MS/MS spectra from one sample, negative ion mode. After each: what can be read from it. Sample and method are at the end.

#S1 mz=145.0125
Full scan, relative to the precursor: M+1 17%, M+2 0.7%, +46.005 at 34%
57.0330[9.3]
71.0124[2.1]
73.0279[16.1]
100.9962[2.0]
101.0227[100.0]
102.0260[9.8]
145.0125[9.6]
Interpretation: Neutral losses: CO2 to 101.0227. Fragments with one fitting formula: 73.0279 C3H5O2-, 57.0330 C3H5O-. Retention time: 525 s. Collision energy 35.

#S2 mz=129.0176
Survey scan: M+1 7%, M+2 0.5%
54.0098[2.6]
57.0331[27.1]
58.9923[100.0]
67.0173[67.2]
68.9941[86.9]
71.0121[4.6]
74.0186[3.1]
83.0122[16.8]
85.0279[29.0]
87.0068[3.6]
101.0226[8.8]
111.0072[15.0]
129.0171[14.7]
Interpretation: Ion formula probably C5H5O4-. This scan alone may not settle the call. Retention time: 529 s. Collision energy 35.

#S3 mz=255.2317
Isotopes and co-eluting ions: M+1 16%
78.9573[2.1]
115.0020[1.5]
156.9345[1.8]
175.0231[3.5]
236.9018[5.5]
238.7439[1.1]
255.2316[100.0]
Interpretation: The ion is C16H31O2-. Retention time: 529 s. Collision energy 35.

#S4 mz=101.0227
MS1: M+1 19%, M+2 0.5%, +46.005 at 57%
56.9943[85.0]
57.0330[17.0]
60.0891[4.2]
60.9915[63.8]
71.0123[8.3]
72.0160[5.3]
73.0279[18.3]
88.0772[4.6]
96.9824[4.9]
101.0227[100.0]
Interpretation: Neutral losses: CO to 73.0279, CO2 to 57.0330. Fragments with one fitting formula: 73.0279 C3H5O2-, 71.0123 C3H3O2-, 57.0330 C3H5O-. Retention time: 529 s. Collision energy 35.

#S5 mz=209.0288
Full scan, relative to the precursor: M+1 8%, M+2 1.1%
57.0331[13.2] = C3H5O-
59.0123[2.5]
71.0122[6.4] = C3H3O2-
75.0071[7.3] = C2H3O3-
83.0121[4.9]
85.0278[6.1]
86.9861[2.1]
87.0071[100.0] = C3H3O3-
89.0227[3.5]
101.0226[7.4]
111.0072[8.2] = C5H3O3- (CH6O5 lost)
124.0056[12.5]
129.0176[14.2]
137.0340[2.0]
147.0282[6.2] = C5H7O5- (CH2O3 lost)
166.0163[2.1]
Interpretation: [M-H]- of C6H10O8; best candidate, uncertain: Mucic acid, O=C(O)C(O)C(O)C(O)C(O)C(=O)O. Confidence 0.60. Retention time: 532 s. Collision energy 35.
Chance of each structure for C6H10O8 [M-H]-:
- Mucic acid, O=C(O)C(O)C(O)C(O)C(O)C(=O)O (60%)
- 2-hydroxy-2-(1,2,3-trihydroxypropyl)propanedioic acid, O=C(O)C(O)(C(=O)O)C(O)C(O)CO (5%)
- none of these (35%)

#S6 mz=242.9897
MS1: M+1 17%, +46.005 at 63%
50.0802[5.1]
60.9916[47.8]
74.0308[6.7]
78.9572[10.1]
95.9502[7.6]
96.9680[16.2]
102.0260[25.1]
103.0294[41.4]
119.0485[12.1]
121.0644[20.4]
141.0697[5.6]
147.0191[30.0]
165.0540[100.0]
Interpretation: The ion is C6H8ClO8-. This ion alone may not settle the call. Much of the strong signal is not assigned to this ion. Retention time: 535 s. Collision energy 40.

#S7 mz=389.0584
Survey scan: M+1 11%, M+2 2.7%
75.0071[6.9] = C2H3O3-
86.0230[3.1]
88.0388[31.7] = C3H6NO2-
114.0545[6.0] = C5H8NO2-
129.0653[2.0]
131.0808[2.4]
132.0286[5.0] = C4H6NO4-
143.0807[4.8]
157.0965[31.5]
159.1122[80.9]
171.0758[6.3] = C7H11N2O3-
185.0912[8.7] = C8H13N2O3-
187.0708[10.4] = C7H11N2O4-
189.0861[4.6] = C7H13N2O4-
201.0864[30.5] = C8H13N2O4-
203.1021[15.0] = C8H15N2O4-
215.0660[10.9] = C8H11N2O5-
229.0814[5.9] = C9H13N2O5-
233.0770[3.1]
247.0921[17.5] = C9H15N2O6-
273.0716[59.1] = C8H18O8P-
291.0822[100.0] = C10H15N2O8- (H3PO4 lost)
Interpretation: Ion formula probably C10H18N2O12P-. Confidence 0.53. Retention time: 535 s. Collision energy 35.
Chance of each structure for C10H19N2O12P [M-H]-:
- O=C(O)CN(CCN(CC(=O)O)CC(O)(O)OP(=O)(O)O)CC(=O)O (in silico) (13%)
- none of these (87%)

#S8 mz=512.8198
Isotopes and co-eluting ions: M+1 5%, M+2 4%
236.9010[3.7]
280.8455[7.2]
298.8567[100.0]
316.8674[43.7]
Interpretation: Reads as inorganic or metal-containing ion. Confidence 0.80. Retention time: 538 s. Collision energy 35.

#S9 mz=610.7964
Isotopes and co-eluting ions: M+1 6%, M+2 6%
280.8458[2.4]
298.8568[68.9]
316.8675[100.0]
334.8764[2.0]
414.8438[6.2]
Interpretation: Reads as inorganic or metal-containing ion. Confidence 0.80. Retention time: 541 s. Collision energy 35.

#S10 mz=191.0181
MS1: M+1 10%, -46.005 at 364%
57.0331[9.7] = C3H5O-
59.0123[3.6]
71.0121[8.0]
72.9913[4.2]
83.0120[4.0]
85.0278[20.2]
87.0071[100.0] = C3H3O3-
87.0276[2.2]
101.0228[5.6] = C4H5O3- (C2H2O4 lost)
101.0421[2.8]
102.0544[3.4]
103.0577[5.9]
111.0071[52.4] = C5H3O3- (CH4O4 lost)
112.0104[5.4]
129.0175[6.5]
167.9399[2.1]
173.0272[2.7]
191.0174[2.2] = precursor
Interpretation: The ion is C6H7O7-. This scan alone may not settle the call. Confidence 0.98. Retention time: 544 s. Collision energy 35.

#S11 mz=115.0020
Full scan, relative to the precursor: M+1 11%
68.9941[2.7]
71.0122[100.0] = C3H3O2- (CO2 lost)
72.0155[4.2]
115.0021[9.8] = precursor
Interpretation: Ion formula probably C4H3O4-. This ion alone may not settle the call. Confidence 0.81. Retention time: 545 s. Collision energy 35.

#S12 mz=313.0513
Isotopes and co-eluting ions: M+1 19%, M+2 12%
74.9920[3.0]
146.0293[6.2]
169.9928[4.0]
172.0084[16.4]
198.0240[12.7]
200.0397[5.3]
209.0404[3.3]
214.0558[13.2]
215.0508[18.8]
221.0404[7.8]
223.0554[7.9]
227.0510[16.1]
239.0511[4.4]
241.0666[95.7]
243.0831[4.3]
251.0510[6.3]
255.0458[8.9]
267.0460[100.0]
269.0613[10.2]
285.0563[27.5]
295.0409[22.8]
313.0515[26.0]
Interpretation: Neutral losses: H2O to 295.0409, CO to 285.0563, CH2O2 to 267.0460, C3H2O3 to 227.0510. Ranked ion formulas (unconfirmed): C8H13N2O11- (94% of fragment height); C9H17N2O6S2- (94% of fragment height); C12H13N2O6S- (97% of fragment height). Assuming C8H13N2O11-: fragments: 295.0409 C8H11N2O10-, 285.0563 C7H13N2O10-, 269.0613 C7H13N2O9-, 267.0460 C7H11N2O9-, 255.0458 C6H11N2O9-, 251.0510 C7H11N2O8-, 241.0666 C6H13N2O8-, 239.0511 C6H11N2O8-, 227.0510 C5H11N2O8-, 223.0554 C6H11N2O7-, 221.0404 C6H9N2O7-, 215.0508 C4H11N2O8-, 214.0558 C5H12NO8-, 200.0397 C4H10NO8-, 198.0240 C4H8NO8-, 172.0084 C2H6NO8-. Retention time: 548 s. Collision energy 35.

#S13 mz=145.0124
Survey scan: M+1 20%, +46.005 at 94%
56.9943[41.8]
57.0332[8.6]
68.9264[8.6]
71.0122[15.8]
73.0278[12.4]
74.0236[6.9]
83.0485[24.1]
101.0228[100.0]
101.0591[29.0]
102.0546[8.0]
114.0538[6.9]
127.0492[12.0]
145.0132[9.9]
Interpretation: Neutral losses: CO2 to 101.0228, C2H2O3 to 71.0122. Fragments with one fitting formula: 71.0122 C3H3O2-, 57.0332 C3H5O-. Retention time: 551 s. Collision energy 35.

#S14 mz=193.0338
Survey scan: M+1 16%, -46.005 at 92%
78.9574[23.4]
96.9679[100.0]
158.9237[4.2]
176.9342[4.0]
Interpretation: Reads as inorganic or metal-containing ion. Confidence 0.80. Retention time: 551 s. Collision energy 35.

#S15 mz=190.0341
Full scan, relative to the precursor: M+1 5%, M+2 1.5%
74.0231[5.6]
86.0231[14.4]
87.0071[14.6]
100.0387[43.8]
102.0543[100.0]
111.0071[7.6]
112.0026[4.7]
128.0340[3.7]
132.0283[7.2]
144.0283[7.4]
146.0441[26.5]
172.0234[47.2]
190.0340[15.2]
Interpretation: The ion is C6H8NO6-. Retention time: 551 s. Collision energy 35.

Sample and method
Organism or sample type: Mus musculus
MS platform: Thermo Q Exactive Orbitrap
Run details: genotype: Akita diabetic dam; time: embryonic day 18; material: maternal serum; treatment: 13C-glucose infusion of dam for 3 hours; health: diabetic pregnancy (hyperglycemic)
Dataset: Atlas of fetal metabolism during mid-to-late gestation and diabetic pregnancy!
